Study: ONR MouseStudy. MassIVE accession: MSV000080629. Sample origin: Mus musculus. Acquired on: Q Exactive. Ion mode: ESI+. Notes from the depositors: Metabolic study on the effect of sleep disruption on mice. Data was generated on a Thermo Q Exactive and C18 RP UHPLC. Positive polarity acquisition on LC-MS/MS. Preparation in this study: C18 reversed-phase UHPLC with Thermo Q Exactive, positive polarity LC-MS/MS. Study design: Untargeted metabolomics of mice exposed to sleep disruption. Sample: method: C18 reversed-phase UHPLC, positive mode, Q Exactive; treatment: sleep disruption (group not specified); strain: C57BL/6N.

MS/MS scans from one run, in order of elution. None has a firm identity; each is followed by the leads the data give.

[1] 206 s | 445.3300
150.0584;100, 95.0855;77 = C7H11+, 173.1324;64 = C13H17+, 159.1170;59 = C12H15+, 107.0855;57 = C8H11+, 133.0317;52,
81.0700;52 = C6H9+, 147.1168;50 = C11H15+, 119.0856;50 = C9H11+, 93.0699;46 = C7H9+, 185.1324;44 = C14H17+, 105.0698;43 = C8H9+,
133.1012;43 = C10H13+, 199.1481;42 = C15H19+, 187.1485;42 = C14H19+, 157.1012;41 = C12H13+, 109.1013;40 = C8H13+, 203.1431;40 = C14H19O+,
104.0529;39, 131.0851;36 = C10H11+, 121.1012;36, 145.1009;36 = C11H13+, 161.1327;34 = C12H17+, 221.1540;33 = C14H21O2+,
163.1480;32 = C12H19+, 217.1581;32 = C15H21O+, 201.1639;31 = C15H21+, 175.1481;30 = C13H19+
Which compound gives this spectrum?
Composition C28H45O4+; not identified further. A better scan would help confirm this. Confidence 0.95.

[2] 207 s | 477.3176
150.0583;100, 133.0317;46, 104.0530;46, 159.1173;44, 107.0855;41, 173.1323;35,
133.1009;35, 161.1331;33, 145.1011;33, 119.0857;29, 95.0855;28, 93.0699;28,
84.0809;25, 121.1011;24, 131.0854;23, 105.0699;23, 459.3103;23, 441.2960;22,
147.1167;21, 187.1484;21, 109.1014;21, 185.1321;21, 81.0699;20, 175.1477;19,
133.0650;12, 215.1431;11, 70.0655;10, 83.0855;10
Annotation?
Ranked ion formulas (unconfirmed): C24H49N2O3S2+ (96% of fragment height). Losses from the precursor: 2 H2O to 441.2960. By mass alone: 173.1323 C13H17+, 161.1331 C12H17+, 159.1173 C12H15+, 147.1167 C11H15+, 145.1011 C11H13+, 133.1009 C10H13+, 131.0854 C10H11+, 119.0857 C9H11+, 109.1014 C8H13+, 107.0855 C8H11+, 105.0699 C8H9+, 95.0855 C7H11+, 93.0699 C7H9+, 84.0809 C5H10N+, 83.0855 C6H11+, 81.0699 C6H9+, 70.0655 C4H8N+.

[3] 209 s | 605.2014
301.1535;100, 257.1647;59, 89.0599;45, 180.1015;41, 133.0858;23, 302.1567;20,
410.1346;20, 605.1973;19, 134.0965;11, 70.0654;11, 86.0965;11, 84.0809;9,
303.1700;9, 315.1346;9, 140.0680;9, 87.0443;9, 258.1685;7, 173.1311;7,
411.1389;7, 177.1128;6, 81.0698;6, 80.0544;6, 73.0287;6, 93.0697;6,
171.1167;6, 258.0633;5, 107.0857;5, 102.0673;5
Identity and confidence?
By mass alone: 171.1167 C13H15+, 134.0965 C9H12N+, 107.0857 C8H11+, 93.0697 C7H9+, 89.0599 C4H9O2+, 87.0443 C4H7O2+, 86.0965 C5H12N+, 84.0809 C5H10N+, 81.0698 C6H9+, 73.0287 C3H5O2+, 70.0654 C4H8N+.

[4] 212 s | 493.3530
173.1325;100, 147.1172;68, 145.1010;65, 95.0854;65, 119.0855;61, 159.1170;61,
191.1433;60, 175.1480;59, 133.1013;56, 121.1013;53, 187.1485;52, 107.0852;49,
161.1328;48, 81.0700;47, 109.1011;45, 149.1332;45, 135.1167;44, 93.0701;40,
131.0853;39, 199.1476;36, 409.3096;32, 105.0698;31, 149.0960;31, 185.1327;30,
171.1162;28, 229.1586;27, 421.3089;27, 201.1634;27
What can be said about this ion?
By mass alone: 173.1325 C13H17+, 171.1162 C13H15+, 161.1328 C12H17+, 159.1170 C12H15+, 149.1332 C11H17+, 147.1172 C11H15+, 145.1010 C11H13+, 135.1167 C10H15+, 133.1013 C10H13+, 131.0853 C10H11+, 119.0855 C9H11+, 109.1011 C8H13+, 107.0852 C8H11+, 105.0698 C8H9+, 95.0854 C7H11+, 93.0701 C7H9+, 81.0700 C6H9+.

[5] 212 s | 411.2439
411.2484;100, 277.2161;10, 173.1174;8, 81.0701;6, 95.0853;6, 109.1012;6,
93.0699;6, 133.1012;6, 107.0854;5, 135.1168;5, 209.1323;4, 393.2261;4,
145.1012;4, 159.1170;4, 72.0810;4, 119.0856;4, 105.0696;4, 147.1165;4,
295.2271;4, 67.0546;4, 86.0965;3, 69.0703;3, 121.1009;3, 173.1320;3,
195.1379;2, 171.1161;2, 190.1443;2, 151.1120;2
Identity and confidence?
By mass alone: 173.1320 C13H17+, 173.1174 C9H17O3+, 171.1161 C13H15+, 159.1170 C12H15+, 151.1120 C10H15O+, 147.1165 C11H15+, 145.1012 C11H13+, 135.1168 C10H15+, 133.1012 C10H13+, 119.0856 C9H11+, 109.1012 C8H13+, 107.0854 C8H11+, 105.0696 C8H9+, 95.0853 C7H11+, 93.0699 C7H9+, 86.0965 C5H12N+, 81.0701 C6H9+, 72.0810 C4H10N+, 69.0703 C5H9+, 67.0546 C5H7+.

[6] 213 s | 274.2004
149.0599;100 = C9H9O2+, 153.0187;83, 147.1171;72 = C11H15+, 95.0856;71 = C7H11+, 105.0700;69 = C8H9+, 81.0700;62 = C6H9+,
119.0860;61 = C9H11+, 133.1012;59 = C10H13+, 121.1010;58, 147.0436;55, 93.0699;50 = C7H9+, 121.0650;49 = C8H9O+,
223.1174;47, 214.1114;42, 107.0856;42 = C8H11+, 91.0540;41 = C7H7+, 135.1168;39 = C10H15+, 232.1219;39,
159.1169;37 = C12H15+, 161.1326;37 = C12H17+, 145.1006;26 = C11H13+, 109.1011;21 = C8H13+, 131.0851;20 = C10H11+, 149.0961;19 = C10H13O+,
56.9652;19, 69.0703;18 = C5H9+, 55.0547;16 = C4H7+, 177.1263;16
Identity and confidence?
Ion formula probably C14H28NO4+. Confidence 0.70.

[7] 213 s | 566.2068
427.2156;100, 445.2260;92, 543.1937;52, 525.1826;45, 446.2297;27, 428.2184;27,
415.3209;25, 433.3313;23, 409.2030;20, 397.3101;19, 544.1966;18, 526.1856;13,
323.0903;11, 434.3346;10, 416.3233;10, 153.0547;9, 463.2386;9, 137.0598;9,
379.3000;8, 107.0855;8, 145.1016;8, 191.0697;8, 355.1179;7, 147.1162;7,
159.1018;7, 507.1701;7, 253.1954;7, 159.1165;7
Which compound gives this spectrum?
By mass alone: 159.1165 C12H15+, 159.1018 C8H15O3+, 153.0547 C8H9O3+, 147.1162 C11H15+, 145.1016 C11H13+, 107.0855 C8H11+.

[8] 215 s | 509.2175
411.2505;100 = C24H36NaO4+ (loss of H2O4S), 412.2543;30, 184.0733;13 = C9H12O4+•, 86.0964;6, 156.0767;5, 95.0854;5 = C7H11+,
277.2151;5, 121.1011;5, 145.1010;5 = C11H13+, 107.0853;4 = C8H11+, 109.1011;4 = C8H13+, 173.1326;4,
81.0699;4, 125.0962;4, 159.1168;4, 110.0712;4, 119.0856;4, 104.1070;3,
133.1011;3, 99.0805;3, 105.0700;3
What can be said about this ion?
Ion C24H38NaO8S+, likely [M+Na]+ of C24H38O8S; structure open. A better scan would help confirm this. Confidence 0.92.
Candidates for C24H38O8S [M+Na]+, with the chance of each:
- CC(CCC(=O)O)C1CCC2C3C(O)CC4CC(OS(=O)(=O)O)CCC4(C)C3CC(=O)C12C (in silico), p=12%
- CC(CCC(=O)O)C1CCC2C3C(OS(=O)(=O)O)CC4CC(=O)CCC4(C)C3CC(O)C12C, p=11%
- CC(CCC(=O)O)C1CCC2C3C(=O)CC4CC(O)CCC4(C)C3CC(OS(=O)(=O)O)C12C (in silico), p=3%
- not listed, p=74%

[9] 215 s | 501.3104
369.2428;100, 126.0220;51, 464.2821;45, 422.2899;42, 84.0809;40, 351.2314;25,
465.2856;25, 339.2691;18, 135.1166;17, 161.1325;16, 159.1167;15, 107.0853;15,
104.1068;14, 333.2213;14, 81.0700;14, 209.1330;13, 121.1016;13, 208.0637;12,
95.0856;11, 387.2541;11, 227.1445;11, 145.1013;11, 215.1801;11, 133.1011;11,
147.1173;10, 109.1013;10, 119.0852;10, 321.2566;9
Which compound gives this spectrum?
By mass alone: 161.1325 C12H17+, 159.1167 C12H15+, 147.1173 C11H15+, 145.1013 C11H13+, 135.1166 C10H15+, 133.1011 C10H13+, 119.0852 C9H11+, 109.1013 C8H13+, 107.0853 C8H11+, 104.1068 C5H14NO+, 95.0856 C7H11+, 84.0809 C5H10N+, 81.0700 C6H9+.

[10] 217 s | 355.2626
355.2647;100 = precursor, 294.2418;72, 95.0856;30 = C7H11+, 81.0700;29 = C6H9+, 107.0856;27 = C8H11+, 159.1170;26 = C12H15+,
276.2318;20, 133.1011;20 = C10H13+, 93.0700;19 = C7H9+, 121.1014;19, 295.2462;18, 145.1013;17 = C11H13+,
105.0699;16 = C8H9+, 323.0911;16, 109.1015;15 = C8H13+, 147.1167;15 = C11H15+, 135.1167;15 = C10H15+, 173.1321;14 = C13H17+,
277.2141;13, 119.0854;13 = C9H11+, 161.1323;12 = C12H17+, 69.0703;11 = C5H9+, 337.2526;11 = C24H33O+ (loss of H2O), 213.1643;10 = C16H21+,
55.0548;10 = C4H7+, 67.0546;10 = C5H7+, 131.0858;9 = C10H11+, 157.1014;9 = C12H13+
Which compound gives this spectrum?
Ion C24H35O2+, likely [M+H-2H2O]+ of C24H38O4; structure open. Confidence 0.84.
Candidates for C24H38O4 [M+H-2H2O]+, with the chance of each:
- Apocholic acid, CC(CCC(=O)O)C1CCC2=C3CCC4CC(O)CCC4(C)C3CC(O)C21C, p=18%
- CC(CCC(=O)O)C1CCC2C3C(O)CC4CCC=CC4(C)C3CC(O)C12C, p=10%
- 3alpha,7beta-Dihydroxy-5beta-chol-22-en-24-oic Acid, CC(C=CC(=O)O)C1CCC2C3C(O)CC4CC(O)CCC4(C)C3CCC12C, p=7%
- not listed, p=65%

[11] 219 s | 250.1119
182.0495;100 = C6H8N5S+ (loss of C5H8), 250.1119;57 = precursor, 194.0495;18 = C7H8N5S+ (loss of C4H8), 69.0702;14 = C5H9+, 203.1430;10, 183.0533;7,
233.1547;5, 81.0699;4, 95.0855;4, 134.0458;4, 107.0853;3
What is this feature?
Tentatively N-(3-methylbut-2-enyl)-2-methylsulfanyl-7H-purin-6-amine, CSc1nc(NCC=C(C)C)c2[nH]cnc2n1 (C11H15N5S, [M+H]+). Confidence 0.60.
Candidates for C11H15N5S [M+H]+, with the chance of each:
- N-(3-methylbut-2-enyl)-2-methylsulfanyl-7H-purin-6-amine, CSc1nc(NCC=C(C)C)c2[nH]cnc2n1, p=60%
- not listed, p=40%

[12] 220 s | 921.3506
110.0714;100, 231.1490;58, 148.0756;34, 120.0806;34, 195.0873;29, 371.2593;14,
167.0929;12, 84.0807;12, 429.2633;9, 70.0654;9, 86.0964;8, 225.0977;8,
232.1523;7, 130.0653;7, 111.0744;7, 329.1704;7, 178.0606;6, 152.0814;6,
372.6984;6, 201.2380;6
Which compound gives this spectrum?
By mass alone: 152.0814 C7H10N3O+, 130.0653 C9H8N+, 120.0806 C8H10N+, 86.0964 C5H12N+, 84.0807 C5H10N+, 70.0654 C4H8N+.

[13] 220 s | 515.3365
515.3387;100 = precursor, 124.0427;22, 371.2570;11 = C24H35O3+, 107.0855;7 = C8H11+, 95.0854;7 = C7H11+, 337.2547;4,
161.1325;4 = C12H17+, 135.1168;4 = C10H15+, 145.1010;4 = C11H13+, 81.0701;3 = C6H9+, 133.1015;3 = C10H13+, 462.2658;3,
126.0220;3, 147.1169;3 = C11H15+, 159.1169;3 = C12H15+, 308.1649;3, 109.1016;3 = C8H13+, 93.0698;2 = C7H9+,
209.1332;2 = C16H17+, 95.0492;2 = C6H7O+, 433.7430;2, 79.0547;2 = C6H7+, 226.8840;2, 177.0541;2 = C10H9O3+,
119.0856;2 = C9H11+, 121.1012;2, 317.1102;2, 97.0648;2 = C6H9O+
What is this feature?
Ion formula probably C31H47O6+. Confidence 0.53.
Candidates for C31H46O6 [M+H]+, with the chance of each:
- 3-keto Fusidic acid, CC(=O)OC1CC2(C)C(CC(O)C3C4(C)CCC(=O)C(C)C4CCC32C)C1=C(CCC=C(C)C)C(=O)O, p=5%
- CC(=O)OC1CC2(C)C(CC(O)C3C4(C)C=CC(O)C(C)C4CCC32C)C1=C(CCC=C(C)C)C(=O)O, p=4%
- CC(=O)OC1CC2(C)C(C=C(O)C3C4(C)CCC(O)C(C)C4CCC32C)C1=C(CCC=C(C)C)C(=O)O, p=4%
- not listed, p=87%

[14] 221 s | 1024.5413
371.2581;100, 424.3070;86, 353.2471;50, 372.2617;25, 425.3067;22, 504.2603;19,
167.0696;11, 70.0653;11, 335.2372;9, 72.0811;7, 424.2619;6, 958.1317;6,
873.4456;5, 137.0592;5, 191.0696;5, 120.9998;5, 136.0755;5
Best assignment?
By mass alone: 72.0811 C4H10N+, 70.0653 C4H8N+.

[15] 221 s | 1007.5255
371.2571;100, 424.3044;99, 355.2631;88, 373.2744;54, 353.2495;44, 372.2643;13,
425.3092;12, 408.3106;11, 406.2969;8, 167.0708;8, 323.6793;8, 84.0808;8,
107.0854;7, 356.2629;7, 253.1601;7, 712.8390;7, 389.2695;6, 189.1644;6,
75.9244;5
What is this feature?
By mass alone: 167.0708 C9H11O3+, 107.0854 C8H11+, 84.0808 C5H10N+.
